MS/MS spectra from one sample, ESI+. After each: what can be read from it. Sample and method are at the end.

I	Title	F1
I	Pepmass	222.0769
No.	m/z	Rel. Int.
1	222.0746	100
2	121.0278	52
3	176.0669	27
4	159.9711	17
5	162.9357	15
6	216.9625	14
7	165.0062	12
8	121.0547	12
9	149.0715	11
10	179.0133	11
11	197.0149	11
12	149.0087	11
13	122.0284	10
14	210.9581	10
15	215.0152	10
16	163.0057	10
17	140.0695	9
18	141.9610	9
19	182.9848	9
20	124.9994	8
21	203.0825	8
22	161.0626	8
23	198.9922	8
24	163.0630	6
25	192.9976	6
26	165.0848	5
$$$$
Tentative composition C11H12NO4+. A better scan would help confirm this. Elutes at 161 s.

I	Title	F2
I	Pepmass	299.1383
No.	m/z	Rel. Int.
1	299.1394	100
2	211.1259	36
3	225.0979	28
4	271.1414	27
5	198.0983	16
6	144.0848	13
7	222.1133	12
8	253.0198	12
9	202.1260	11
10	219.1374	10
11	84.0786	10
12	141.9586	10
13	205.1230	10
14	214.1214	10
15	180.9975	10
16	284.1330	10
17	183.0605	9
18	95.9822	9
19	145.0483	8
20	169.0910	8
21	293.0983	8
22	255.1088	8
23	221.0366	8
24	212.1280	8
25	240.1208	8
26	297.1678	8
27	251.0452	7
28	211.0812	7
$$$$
Tentative composition C17H19N2O3+. Elutes at 161 s.

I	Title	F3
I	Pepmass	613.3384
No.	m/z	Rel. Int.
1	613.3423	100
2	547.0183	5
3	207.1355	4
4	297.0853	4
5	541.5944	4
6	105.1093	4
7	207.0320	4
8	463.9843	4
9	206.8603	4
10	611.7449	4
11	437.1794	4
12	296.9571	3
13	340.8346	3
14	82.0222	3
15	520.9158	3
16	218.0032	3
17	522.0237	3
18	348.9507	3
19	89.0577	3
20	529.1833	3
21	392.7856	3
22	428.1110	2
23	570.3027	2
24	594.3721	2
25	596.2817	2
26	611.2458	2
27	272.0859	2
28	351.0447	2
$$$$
Tentative composition C26H54NaO14+. This ion alone may not settle the call. Elutes at 162 s.

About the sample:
Source: Homo sapiens
MS platform: maXis 4G
Preparation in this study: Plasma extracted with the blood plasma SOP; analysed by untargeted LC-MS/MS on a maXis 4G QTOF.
Material: blood plasma
Clinical group: liver cirrhosis
Title: Nobel twin study blood plasma
